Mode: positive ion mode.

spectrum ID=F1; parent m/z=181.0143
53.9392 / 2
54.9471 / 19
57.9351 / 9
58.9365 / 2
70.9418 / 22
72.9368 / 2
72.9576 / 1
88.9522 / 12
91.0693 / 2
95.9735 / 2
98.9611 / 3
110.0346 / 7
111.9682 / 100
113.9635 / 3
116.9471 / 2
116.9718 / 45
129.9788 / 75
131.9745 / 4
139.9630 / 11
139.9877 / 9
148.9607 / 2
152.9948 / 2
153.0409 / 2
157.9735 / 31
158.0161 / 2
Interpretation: Likely inorganic or metal-containing ion. Estimated probability 0.80. tR 1.0 min.

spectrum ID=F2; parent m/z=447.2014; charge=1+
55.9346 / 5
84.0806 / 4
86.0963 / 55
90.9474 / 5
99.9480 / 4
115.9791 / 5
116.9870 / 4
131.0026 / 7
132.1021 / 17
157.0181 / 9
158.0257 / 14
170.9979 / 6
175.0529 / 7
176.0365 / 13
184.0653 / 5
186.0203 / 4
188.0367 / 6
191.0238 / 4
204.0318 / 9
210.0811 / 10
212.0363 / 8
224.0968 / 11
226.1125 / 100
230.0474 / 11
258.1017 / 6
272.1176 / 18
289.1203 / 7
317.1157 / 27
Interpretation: Low-mass fragments fit 132.1021 C6H14NO2+, 86.0963 C5H12N+. Formula: undetermined. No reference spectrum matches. tR 1.1 min.

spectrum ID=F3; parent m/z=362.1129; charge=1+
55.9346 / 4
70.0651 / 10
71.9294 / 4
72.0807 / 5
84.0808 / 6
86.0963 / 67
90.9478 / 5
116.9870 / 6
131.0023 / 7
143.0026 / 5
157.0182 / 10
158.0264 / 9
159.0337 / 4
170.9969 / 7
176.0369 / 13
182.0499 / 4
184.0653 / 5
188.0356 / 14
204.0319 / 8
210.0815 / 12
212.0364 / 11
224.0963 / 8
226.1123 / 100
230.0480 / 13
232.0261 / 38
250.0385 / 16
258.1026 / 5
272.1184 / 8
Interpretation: Reads as iron adduct ion (FeC13H26N2O6+). Estimated probability 0.56. tR 1.1 min.

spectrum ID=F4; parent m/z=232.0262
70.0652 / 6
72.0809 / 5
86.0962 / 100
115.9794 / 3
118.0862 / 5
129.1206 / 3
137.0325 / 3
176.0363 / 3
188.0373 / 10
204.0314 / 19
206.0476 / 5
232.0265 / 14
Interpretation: Losses from the precursor: CO to 204.0314, CO2 to 188.0373. Low-mass fragments fit 70.0652 C4H8N+. Formula: undetermined. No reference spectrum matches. tR 1.1 min.

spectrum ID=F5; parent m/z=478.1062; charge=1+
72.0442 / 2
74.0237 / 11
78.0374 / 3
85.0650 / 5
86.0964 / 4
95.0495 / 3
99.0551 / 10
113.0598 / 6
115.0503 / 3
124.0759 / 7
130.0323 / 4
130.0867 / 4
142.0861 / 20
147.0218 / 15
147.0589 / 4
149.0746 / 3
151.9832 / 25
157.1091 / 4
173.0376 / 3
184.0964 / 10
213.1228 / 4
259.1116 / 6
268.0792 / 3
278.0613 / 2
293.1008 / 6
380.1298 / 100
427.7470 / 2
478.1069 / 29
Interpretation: Losses from the precursor: H3PO4 to 380.1298. Low-mass fragments fit 142.0861 C7H12NO2+, 124.0759 C7H10NO+, 113.0598 C6H9O2+, 99.0551 C4H7N2O+, 85.0650 C5H9O+, 74.0237 C2H4NO2+. Formula: undetermined. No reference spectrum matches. tR 1.1 min.

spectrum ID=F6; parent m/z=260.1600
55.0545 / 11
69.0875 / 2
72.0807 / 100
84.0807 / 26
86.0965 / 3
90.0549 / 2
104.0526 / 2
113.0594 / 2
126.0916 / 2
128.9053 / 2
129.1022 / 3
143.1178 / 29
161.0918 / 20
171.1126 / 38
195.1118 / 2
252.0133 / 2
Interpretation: [M+H]+ of C11H21N3O4; probably Val-Ala-Ala, CC(NC(=O)C(C)NC(=O)C(N)C(C)C)C(=O)O or a near isomer. Estimated probability 0.70. tR 1.1 min.
Chance of each structure for C11H21N3O4 [M+H]+: Val-Ala-Ala, CC(NC(=O)C(C)NC(=O)C(N)C(C)C)C(=O)O (0.70) | other (0.30)
Peak assignments: m/z 55.0545 C4H7+ | m/z 72.0807 C4H10N+ | m/z 84.0807 C5H10N+ | m/z 143.1178 C7H15N2O+ | m/z 161.0918 C6H13N2O3+ (loss of C5H9NO) | m/z 171.1126 C8H15N2O2+ (loss of C3H7NO2)

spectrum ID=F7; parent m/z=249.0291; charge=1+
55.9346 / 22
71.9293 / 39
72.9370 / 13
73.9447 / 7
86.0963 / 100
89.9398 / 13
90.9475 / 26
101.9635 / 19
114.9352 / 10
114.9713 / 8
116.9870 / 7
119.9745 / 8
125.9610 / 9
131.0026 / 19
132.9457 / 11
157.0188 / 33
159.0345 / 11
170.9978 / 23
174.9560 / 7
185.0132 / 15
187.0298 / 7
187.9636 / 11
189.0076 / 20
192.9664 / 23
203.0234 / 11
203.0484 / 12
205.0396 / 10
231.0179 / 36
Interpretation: Reads as iron adduct ion (FeC7H15NO5+). Estimated probability 0.90. tR 1.1 min.

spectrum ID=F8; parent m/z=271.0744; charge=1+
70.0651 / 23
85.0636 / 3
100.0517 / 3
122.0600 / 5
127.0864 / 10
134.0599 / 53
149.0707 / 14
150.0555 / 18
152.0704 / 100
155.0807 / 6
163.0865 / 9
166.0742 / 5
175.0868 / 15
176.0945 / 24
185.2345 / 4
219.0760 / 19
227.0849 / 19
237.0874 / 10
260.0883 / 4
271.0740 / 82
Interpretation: Tentatively Cc1ncc(CO)c(C2NC(C(=O)O)CS2)c1O (C11H14N2O4S, [M+H]+). Likely class: Carboxylic acids and derivatives. Estimated probability 0.55. tR 1.1 min.
Chance of each structure for C11H14N2O4S [M+H]+: Cc1ncc(CO)c(C2NC(C(=O)O)CS2)c1O (0.55) | Cc1ncc(CO)c(C=NC(CS)C(=O)O)c1O (in silico) (0.07) | other (0.38)
Peak assignments: m/z 70.0651 C4H8N+ | m/z 122.0600 C7H8NO+ | m/z 127.0864 C6H11N2O+ | m/z 134.0599 C8H8NO+ | m/z 149.0707 C8H9N2O+ | m/z 150.0555 C8H8NO2+ | m/z 152.0704 C8H10NO2+ | m/z 155.0807 C7H11N2O2+ | m/z 163.0865 C9H11N2O+ | m/z 175.0868 C10H11N2O+ (loss of CH4O3S) | m/z 176.0945 C10H12N2O+• | m/z 219.0760 C11H11N2O3+ (loss of H4OS) | m/z 227.0849 C10H15N2O2S+ (loss of CO2) | m/z 237.0874 C11H13N2O4+ (loss of H2S) | m/z 271.0740 C11H15N2O4S+ (precursor)

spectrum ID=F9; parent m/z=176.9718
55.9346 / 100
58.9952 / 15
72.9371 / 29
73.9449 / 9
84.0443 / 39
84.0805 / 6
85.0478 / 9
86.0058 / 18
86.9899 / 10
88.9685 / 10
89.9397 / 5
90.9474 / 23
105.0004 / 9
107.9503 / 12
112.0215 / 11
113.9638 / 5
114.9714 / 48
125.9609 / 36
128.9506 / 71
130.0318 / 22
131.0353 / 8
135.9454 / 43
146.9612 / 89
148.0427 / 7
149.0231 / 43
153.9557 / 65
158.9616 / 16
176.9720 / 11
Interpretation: Likely inorganic or metal-containing ion. Estimated probability 0.80. tR 1.1 min.

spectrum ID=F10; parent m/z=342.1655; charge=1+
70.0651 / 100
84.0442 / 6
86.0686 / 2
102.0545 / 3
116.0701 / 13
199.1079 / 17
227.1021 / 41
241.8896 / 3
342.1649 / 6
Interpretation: [M+H]+ of C15H23N3O6; probably Pro-Glu-Pro, O=C(O)CCC(NC(=O)C1CCCN1)C(=O)N1CCCC1C(=O)O or a near isomer. Estimated probability 0.72. tR 1.1 min.
Chance of each structure for C15H23N3O6 [M+H]+: Pro-Glu-Pro, O=C(O)CCC(NC(=O)C1CCCN1)C(=O)N1CCCC1C(=O)O (0.72) | other (0.28)
Peak assignments: m/z 70.0651 C4H8N+ | m/z 84.0442 C4H6NO+ | m/z 116.0701 C5H10NO2+ | m/z 199.1079 C9H15N2O3+ | m/z 227.1021 C10H15N2O4+ | m/z 342.1649 C15H24N3O6+ (precursor)

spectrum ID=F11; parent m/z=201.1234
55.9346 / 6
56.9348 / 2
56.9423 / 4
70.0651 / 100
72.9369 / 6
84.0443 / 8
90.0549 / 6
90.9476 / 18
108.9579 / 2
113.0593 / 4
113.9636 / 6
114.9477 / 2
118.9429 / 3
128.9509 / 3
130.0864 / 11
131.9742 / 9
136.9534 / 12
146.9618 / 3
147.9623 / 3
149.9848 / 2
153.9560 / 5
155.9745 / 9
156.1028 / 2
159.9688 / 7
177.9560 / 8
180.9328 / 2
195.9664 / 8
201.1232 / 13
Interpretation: The ion is C9H17N2O3+. A better scan would help confirm this. Estimated probability 0.97. tR 1.2 min.
Peak assignments: m/z 70.0651 C4H8N+ | m/z 84.0443 C4H6NO+ | m/z 90.0549 C3H8NO2+ | m/z 130.0864 C6H12NO2+ (loss of C3H5NO) | m/z 201.1232 C9H17N2O3+ (precursor)

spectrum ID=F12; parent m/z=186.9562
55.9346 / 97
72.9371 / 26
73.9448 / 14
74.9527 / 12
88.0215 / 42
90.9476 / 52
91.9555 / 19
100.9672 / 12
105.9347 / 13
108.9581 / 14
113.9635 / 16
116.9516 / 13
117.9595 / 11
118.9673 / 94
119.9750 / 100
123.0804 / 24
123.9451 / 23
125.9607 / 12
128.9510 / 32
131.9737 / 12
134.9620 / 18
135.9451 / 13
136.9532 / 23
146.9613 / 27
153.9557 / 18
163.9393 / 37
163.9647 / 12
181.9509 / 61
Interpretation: Likely inorganic or metal-containing ion. Estimated probability 0.80. tR 1.2 min.

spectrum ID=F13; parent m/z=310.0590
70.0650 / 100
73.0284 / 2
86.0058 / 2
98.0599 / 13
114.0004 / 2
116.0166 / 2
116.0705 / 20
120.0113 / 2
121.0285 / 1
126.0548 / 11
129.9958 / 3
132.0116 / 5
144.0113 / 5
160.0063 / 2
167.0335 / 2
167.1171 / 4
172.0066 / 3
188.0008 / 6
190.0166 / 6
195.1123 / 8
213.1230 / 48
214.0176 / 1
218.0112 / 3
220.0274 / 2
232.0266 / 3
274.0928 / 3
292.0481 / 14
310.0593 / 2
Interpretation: C10H16NO8S+; most likely C10H15NO8S as [M+H]+. No structure assigned. A better scan would help confirm this. Estimated probability 0.80. tR 1.2 min.
Peak assignments: m/z 70.0650 C4H8N+ | m/z 98.0599 C5H8NO+ | m/z 116.0705 C5H10NO2+ | m/z 126.0548 C6H8NO2+ | m/z 132.0116 C4H6NO2S+ | m/z 144.0113 C5H6NO2S+ | m/z 188.0008 C6H6NO4S+ | m/z 190.0166 C6H8NO4S+ | m/z 292.0481 C10H14NO7S+ (loss of H2O) | m/z 310.0593 C10H16NO8S+ (precursor)

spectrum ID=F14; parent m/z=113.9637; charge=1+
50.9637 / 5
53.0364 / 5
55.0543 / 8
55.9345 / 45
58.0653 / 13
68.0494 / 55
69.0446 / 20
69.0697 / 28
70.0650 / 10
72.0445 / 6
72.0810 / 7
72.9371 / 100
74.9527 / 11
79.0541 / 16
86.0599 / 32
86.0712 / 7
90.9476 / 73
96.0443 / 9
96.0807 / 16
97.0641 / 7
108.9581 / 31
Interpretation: Reads as iron adduct ion (FeC2H4NO+). Estimated probability 0.97. tR 1.3 min.

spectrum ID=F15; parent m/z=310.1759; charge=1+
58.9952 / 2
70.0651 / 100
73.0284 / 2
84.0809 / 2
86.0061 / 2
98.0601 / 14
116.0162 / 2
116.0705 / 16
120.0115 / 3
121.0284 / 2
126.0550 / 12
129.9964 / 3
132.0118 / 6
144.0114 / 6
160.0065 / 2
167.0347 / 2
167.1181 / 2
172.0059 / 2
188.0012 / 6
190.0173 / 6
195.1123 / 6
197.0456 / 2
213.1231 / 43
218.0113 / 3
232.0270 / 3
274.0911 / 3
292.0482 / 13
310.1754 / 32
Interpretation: [M+H]+ of C15H23N3O4; probably Pro-Pro-Pro, O=C(O)C1CCCN1C(=O)C1CCCN1C(=O)C1CCCN1 or a near isomer. Estimated probability 0.77. tR 1.3 min.
Chance of each structure for C15H23N3O4 [M+H]+: Pro-Pro-Pro, O=C(O)C1CCCN1C(=O)C1CCCN1C(=O)C1CCCN1 (0.77) | other (0.23)
Peak assignments: m/z 70.0651 C4H8N+ | m/z 98.0601 C5H8NO+ | m/z 116.0705 C5H10NO2+ | m/z 126.0550 C6H8NO2+ | m/z 195.1123 C10H15N2O2+ | m/z 213.1231 C10H17N2O3+ (loss of C5H7NO) | m/z 310.1754 C15H24N3O4+ (precursor)

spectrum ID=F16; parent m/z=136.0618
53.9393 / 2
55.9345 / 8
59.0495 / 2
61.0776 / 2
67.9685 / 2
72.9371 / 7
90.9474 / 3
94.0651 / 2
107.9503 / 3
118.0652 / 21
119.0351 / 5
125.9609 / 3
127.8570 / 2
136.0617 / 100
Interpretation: Tentative composition C5H6N5+. tR 1.3 min.

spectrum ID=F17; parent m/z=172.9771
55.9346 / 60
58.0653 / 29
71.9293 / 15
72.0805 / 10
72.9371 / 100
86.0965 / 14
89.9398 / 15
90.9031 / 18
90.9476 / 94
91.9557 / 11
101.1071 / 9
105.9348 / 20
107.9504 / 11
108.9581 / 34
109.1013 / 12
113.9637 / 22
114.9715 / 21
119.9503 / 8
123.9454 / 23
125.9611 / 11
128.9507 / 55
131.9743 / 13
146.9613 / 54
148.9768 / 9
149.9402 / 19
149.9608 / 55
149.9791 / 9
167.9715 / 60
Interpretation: Likely inorganic or metal-containing ion. Estimated probability 0.80. tR 1.3 min.

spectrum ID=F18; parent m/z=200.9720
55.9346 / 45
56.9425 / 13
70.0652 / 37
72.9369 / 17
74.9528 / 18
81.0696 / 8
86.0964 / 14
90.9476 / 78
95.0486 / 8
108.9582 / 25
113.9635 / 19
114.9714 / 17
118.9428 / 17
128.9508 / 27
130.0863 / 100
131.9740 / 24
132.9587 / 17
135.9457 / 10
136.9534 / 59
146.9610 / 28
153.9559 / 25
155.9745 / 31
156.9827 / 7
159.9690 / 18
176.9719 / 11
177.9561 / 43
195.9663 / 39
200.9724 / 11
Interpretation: Likely inorganic or metal-containing ion. Estimated probability 0.80. tR 1.3 min.

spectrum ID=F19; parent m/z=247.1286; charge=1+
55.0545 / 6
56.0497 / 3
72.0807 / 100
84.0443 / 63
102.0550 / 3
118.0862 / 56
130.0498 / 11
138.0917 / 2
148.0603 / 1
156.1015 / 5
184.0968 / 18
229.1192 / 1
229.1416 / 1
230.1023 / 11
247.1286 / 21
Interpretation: [M+H]+ of C10H18N2O5, probably gamma-glutamylvaline, CC(C)C(NC(=O)CCC(N)C(=O)O)C(=O)O. Likely class: Carboxylic acids and derivatives. Estimated probability 0.71. tR 1.4 min.
Chance of each structure for C10H18N2O5 [M+H]+: gamma-glutamylvaline, CC(C)C(NC(=O)CCC(N)C(=O)O)C(=O)O (0.71) | 2-amino-5-[[(1S)-1-carboxybutyl]amino]-5-oxopentanoic acid, CCCC(NC(=O)CCC(N)C(=O)O)C(=O)O (0.04) | other (0.25)
Peak assignments: m/z 55.0545 C4H7+ | m/z 72.0807 C4H10N+ valine immonium | m/z 84.0443 C4H6NO+ | m/z 118.0862 C5H12NO2+ | m/z 130.0498 C5H8NO3+ | m/z 156.1015 C8H14NO2+ (loss of C2H5NO3) | m/z 184.0968 C9H14NO3+ (loss of CH5NO2) | m/z 230.1023 C10H16NO5+ (loss of NH3) | m/z 247.1286 C10H19N2O5+ (precursor)

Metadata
Organism: Mus musculus
Instrument: Q Exactive
Preparation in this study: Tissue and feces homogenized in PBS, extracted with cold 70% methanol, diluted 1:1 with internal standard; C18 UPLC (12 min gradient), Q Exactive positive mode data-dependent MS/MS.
Extract: 70% methanol
Material: ileum
Data set: BAAT knockout mouse metabolome
